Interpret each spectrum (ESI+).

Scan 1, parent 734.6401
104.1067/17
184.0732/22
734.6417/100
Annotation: A weak lead: PC O-34:0, C42H88NO6P, [M+H]+. RT = 22.8 min.
Peak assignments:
104.1067 C5H14NO+
184.0732 C5H15NO4P+
734.6417 C42H89NO6P+ (precursor)

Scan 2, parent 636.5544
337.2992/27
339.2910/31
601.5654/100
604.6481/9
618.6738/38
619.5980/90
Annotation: Tentative composition C39H74NO5+. Much of the strong signal is not assigned to this ion. RT = 22.8 min

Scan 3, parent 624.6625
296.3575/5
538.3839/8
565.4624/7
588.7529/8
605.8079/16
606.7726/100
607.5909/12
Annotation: Reads as inorganic or metal-containing ion. This scan alone may not settle the call. RT = 22.8 min

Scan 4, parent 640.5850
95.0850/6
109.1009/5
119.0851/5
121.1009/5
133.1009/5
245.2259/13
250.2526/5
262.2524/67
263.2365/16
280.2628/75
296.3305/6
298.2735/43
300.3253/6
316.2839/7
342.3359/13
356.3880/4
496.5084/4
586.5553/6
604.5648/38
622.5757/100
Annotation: A weak lead: Cer 39:1;O4, C39H77NO5, [M+H]+. RT = 22.8 min.
Peak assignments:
95.0850 C7H11+
109.1009 C8H13+
119.0851 C9H11+
121.1009 C9H13+
133.1009 C10H13+
245.2259 C18H29+
250.2526 C17H32N+
262.2524 C18H32N+
263.2365 C18H31O+
280.2628 C18H34NO+
296.3305 C20H42N+
298.2735 C18H36NO2+
300.3253 C19H42NO+
316.2839 C18H38NO3+
342.3359 C21H44NO2+
356.3880 C23H50NO+
496.5084 C32H66NO2+
586.5553 C39H72NO2+ (loss of 3 H2O)
604.5648 C39H74NO3+ (loss of 2 H2O)
622.5757 C39H76NO4+ (loss of H2O)

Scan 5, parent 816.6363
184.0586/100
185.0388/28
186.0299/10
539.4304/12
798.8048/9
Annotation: Tentative composition C46H89NO8P+. What was isolated is the M+2 isotope of that ion. RT = 22.9 min

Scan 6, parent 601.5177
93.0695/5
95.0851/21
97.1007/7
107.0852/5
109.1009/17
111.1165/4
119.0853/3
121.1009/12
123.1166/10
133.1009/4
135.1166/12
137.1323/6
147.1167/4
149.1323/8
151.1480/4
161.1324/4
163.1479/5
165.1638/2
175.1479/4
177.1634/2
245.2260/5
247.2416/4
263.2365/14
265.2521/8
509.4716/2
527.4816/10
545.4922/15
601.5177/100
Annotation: Tentative composition C39H69O4+. RT = 22.8 min.
Peak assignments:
93.0695 C7H9+
95.0851 C7H11+
97.1007 C7H13+
107.0852 C8H11+
109.1009 C8H13+
111.1165 C8H15+
119.0853 C9H11+
121.1009 C9H13+
123.1166 C9H15+
133.1009 C10H13+
135.1166 C10H15+
137.1323 C10H17+
147.1167 C11H15+
149.1323 C11H17+
151.1480 C11H19+
161.1324 C12H17+
163.1479 C12H19+
165.1638 C12H21+
175.1479 C13H19+
177.1634 C13H21+
245.2260 C18H29+
247.2416 C18H31+
263.2365 C18H31O+
265.2521 C18H33O+
509.4716 C36H61O+ (loss of C3H8O3)
527.4816 C36H63O2+ (loss of C3H6O2)
545.4922 C36H65O3+ (loss of C3H4O)
601.5177 C39H69O4+ (precursor)

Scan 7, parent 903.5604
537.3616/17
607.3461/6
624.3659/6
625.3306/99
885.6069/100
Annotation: Tentative composition C55H75N4O7+. This scan alone may not settle the call. RT = 22.9 min.
Peak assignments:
537.3616 C28H49N4O6+
607.3461 C34H47N4O6+
624.3659 C40H50NO5+
625.3306 C43H45O4+

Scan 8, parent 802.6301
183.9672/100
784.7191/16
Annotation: Tentative composition C45H89NO8P+. This scan alone may not settle the call. Much of the strong signal is not assigned to this ion. RT = 22.8 min

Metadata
Source given for the study: soil microbial community
Acquired on: LTQ Orbitrap Velos Pro
Material: arid grassland soil
Method: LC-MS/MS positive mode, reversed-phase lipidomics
Time: 20 min after wet-up
Treatment: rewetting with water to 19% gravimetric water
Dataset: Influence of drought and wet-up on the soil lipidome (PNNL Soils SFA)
Keywords: soil lipidomics, drought, wet-up
